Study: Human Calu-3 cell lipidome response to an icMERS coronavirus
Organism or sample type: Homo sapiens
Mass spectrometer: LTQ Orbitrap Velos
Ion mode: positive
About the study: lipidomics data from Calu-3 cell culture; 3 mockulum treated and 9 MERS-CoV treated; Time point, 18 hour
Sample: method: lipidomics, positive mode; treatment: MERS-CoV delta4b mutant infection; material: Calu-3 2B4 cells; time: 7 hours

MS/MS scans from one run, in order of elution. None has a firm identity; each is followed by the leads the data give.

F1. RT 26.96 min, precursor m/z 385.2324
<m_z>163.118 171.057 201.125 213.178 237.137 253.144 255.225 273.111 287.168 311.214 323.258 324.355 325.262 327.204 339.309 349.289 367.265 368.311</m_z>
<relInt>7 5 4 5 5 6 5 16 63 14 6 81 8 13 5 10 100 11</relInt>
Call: The ion is C22H34NaO4+. This scan alone may not settle the call.

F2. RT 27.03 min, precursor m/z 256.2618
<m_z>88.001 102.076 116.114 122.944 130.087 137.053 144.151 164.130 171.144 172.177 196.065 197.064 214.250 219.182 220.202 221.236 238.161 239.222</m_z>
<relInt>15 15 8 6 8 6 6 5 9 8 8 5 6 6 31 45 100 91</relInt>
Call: Ion formula probably C16H34NO+. This scan alone may not settle the call. Some main peaks are unassigned, so the spectrum may be mixed.

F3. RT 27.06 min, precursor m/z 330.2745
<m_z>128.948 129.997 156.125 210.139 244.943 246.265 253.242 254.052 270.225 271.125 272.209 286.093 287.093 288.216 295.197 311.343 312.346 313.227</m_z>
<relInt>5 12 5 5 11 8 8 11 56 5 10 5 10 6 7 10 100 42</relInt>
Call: The ion is C20H37NNaO+. This ion alone may not settle the call.

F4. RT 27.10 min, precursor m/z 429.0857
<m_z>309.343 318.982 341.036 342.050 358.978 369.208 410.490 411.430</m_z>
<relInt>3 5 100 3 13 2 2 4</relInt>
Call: Likely siloxane background ion. This scan alone may not settle the call.

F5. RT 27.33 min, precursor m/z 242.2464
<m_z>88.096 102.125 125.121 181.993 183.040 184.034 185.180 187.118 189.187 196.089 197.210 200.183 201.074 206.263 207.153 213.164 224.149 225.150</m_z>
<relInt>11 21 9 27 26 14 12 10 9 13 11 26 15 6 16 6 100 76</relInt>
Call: The ion is C15H32NO+. This scan alone may not settle the call. Some main peaks are unassigned, so the spectrum may be mixed.

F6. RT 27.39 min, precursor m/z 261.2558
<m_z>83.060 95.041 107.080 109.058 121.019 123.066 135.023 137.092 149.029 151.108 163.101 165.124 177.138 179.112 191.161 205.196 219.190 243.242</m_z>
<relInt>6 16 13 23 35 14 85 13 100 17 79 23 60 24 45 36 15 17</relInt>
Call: The ion is C19H33+. This scan alone may not settle the call. Some main peaks are unassigned, so the spectrum may be mixed.

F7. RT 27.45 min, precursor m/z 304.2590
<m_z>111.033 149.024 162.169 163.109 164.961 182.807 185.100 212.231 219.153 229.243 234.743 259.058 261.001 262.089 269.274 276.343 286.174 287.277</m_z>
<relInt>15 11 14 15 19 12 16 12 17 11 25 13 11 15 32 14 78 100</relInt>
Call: The ion is C18H35NNaO+. This ion alone may not settle the call.

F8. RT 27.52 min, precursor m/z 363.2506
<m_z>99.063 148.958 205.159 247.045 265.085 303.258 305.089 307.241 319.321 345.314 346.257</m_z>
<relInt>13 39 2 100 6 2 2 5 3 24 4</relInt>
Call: The ion is C22H35O4+. This scan alone may not settle the call. Some main peaks are unassigned, so the spectrum may be mixed.

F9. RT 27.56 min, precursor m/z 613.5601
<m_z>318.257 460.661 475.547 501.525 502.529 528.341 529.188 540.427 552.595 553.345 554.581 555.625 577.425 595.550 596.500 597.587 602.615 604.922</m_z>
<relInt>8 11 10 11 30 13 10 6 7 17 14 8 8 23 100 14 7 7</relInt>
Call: Ion formula probably C38H74N2NaO2+. This ion alone may not settle the call. Some main peaks are unassigned, so the spectrum may be mixed.

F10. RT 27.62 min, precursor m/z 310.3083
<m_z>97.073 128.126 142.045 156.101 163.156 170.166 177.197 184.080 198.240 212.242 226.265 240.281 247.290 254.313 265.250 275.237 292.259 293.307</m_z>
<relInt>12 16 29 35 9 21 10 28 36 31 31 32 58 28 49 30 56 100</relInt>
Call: Ion formula probably C20H40NO+. Some main peaks are unassigned, so the spectrum may be mixed.

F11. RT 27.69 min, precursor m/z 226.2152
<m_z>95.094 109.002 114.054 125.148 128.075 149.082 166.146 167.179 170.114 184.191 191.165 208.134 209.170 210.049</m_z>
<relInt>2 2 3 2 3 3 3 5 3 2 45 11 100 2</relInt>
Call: The ion is C14H28NO+. This scan alone may not settle the call. Some main peaks are unassigned, so the spectrum may be mixed.

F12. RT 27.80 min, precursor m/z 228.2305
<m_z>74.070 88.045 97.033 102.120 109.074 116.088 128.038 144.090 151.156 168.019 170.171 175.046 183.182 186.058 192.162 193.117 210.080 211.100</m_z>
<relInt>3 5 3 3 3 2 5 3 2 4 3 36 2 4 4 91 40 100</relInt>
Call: Ion formula probably C14H30NO+. This scan alone may not settle the call. Some main peaks are unassigned, so the spectrum may be mixed.

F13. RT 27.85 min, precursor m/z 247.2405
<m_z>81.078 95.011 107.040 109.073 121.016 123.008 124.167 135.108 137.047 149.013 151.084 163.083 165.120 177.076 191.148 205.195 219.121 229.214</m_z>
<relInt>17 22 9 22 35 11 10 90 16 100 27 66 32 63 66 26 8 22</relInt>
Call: The ion is C18H31+. This scan alone may not settle the call. Some main peaks are unassigned, so the spectrum may be mixed.

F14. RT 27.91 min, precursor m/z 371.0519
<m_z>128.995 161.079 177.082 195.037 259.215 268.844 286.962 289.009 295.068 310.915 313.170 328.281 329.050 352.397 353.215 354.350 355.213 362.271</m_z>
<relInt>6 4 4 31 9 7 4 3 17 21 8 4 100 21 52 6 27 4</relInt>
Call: Likely metal adduct ion. This scan alone may not settle the call.

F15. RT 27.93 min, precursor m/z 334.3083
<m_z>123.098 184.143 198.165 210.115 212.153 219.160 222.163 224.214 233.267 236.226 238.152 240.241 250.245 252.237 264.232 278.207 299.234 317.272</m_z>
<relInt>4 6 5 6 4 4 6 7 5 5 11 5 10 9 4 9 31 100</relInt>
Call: Ion formula probably C22H40NO+. This scan alone may not settle the call.

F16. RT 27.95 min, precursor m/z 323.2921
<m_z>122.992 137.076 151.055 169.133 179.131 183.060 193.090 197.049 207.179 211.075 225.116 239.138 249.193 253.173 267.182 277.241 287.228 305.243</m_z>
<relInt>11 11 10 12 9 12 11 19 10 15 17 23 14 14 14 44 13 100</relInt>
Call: The ion is C21H39O2+. This scan alone may not settle the call. Some main peaks are unassigned, so the spectrum may be mixed.

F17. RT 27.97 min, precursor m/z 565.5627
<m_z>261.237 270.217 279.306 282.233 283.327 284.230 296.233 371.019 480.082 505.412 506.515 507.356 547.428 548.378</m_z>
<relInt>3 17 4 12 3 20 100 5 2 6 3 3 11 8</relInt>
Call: The ion is C36H73N2O2+. This scan alone may not settle the call. Some main peaks are unassigned, so the spectrum may be mixed.

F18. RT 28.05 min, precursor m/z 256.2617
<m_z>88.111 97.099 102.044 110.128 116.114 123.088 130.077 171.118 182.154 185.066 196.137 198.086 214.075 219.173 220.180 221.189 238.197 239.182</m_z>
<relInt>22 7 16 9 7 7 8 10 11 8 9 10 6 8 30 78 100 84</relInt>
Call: Ion formula probably C16H34NO+. Some main peaks are unassigned, so the spectrum may be mixed.

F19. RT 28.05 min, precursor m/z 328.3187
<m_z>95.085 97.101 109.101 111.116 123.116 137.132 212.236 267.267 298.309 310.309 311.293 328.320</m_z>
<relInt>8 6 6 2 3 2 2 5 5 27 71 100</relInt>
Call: Likely NAE 18:0, CCCCCCCCCCCCCCCCCC(=O)NCCO or a close isomer (C20H41NO2, [M+H]+). Class: Organonitrogen compounds.
Assigned peaks: 328.320 C20H42NO2+ (precursor); 311.293 C20H39O2+ loss of NH3; 310.309 C20H40NO+ loss of H2O; 298.309 C19H40NO+ loss of CH2O; 267.267 C18H35O+ loss of C2H7NO; 123.116 C9H15+; 109.101 C8H13+; 97.101 C7H13+; 95.085 C7H11+
Ranked candidates for C20H41NO2 [M+H]+: NAE 18:0, CCCCCCCCCCCCCCCCCC(=O)NCCO (70%); something else (30%)

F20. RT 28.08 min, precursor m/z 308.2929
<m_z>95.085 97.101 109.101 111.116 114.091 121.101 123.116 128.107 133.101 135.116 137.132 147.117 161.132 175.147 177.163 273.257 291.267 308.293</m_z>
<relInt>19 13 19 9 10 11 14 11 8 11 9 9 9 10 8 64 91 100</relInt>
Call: Likely the lipid FA 20:2 amide (C20H37NO, [M+H]+).
Assigned peaks: 308.293 C20H38NO+ (precursor); 291.267 C20H35O+ loss of NH3; 273.257 C20H33+ loss of H2O + NH3; 177.163 C13H21+; 161.132 C12H17+; 147.117 C11H15+; 137.132 C10H17+; 135.116 C10H15+; 133.101 C10H13+; 128.107 C7H14NO+; 123.116 C9H15+; 121.101 C9H13+; 114.091 C6H12NO+; 111.116 C8H15+; 109.101 C8H13+; 97.101 C7H13+; 95.085 C7H11+

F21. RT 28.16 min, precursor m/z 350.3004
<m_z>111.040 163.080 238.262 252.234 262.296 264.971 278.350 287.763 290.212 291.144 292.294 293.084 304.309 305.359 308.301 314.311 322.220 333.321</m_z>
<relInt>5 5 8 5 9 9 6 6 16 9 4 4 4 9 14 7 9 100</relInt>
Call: Ion formula probably C20H41NNaO2+. This ion alone may not settle the call.

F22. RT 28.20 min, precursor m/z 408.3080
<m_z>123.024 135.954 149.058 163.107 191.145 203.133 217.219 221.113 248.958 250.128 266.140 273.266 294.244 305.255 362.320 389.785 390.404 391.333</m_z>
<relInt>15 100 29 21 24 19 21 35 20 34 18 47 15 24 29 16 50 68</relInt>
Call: Ion formula probably C24H42NO4+. Some main peaks are unassigned, so the spectrum may be mixed.

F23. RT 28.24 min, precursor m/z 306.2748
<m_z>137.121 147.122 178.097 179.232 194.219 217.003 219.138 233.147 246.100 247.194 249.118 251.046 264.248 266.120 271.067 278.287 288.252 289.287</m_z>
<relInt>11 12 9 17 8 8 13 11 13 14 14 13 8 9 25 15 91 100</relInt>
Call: Ion formula probably C18H37NNaO+. This ion alone may not settle the call. Some main peaks are unassigned, so the spectrum may be mixed.

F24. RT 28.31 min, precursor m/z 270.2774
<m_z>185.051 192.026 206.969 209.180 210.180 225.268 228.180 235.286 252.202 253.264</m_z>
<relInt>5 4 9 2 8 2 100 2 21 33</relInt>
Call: Ion formula probably C17H36NO+. This scan alone may not settle the call. Some main peaks are unassigned, so the spectrum may be mixed.

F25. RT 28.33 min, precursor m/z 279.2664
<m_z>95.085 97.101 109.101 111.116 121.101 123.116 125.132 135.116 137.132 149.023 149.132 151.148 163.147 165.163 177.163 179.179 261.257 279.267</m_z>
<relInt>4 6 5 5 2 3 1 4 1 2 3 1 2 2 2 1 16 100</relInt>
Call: Tentatively the lipid FA 19:1 (C19H36O2, [M+H-H2O]+).
Assigned peaks: 279.267 C19H35O+ (precursor); 261.257 C19H33+ loss of H2O; 179.179 C13H23+; 177.163 C13H21+; 165.163 C12H21+; 163.147 C12H19+; 151.148 C11H19+; 149.132 C11H17+; 137.132 C10H17+; 135.116 C10H15+; 125.132 C9H17+; 123.116 C9H15+; 121.101 C9H13+; 111.116 C8H15+; 109.101 C8H13+; 97.101 C7H13+; 95.085 C7H11+
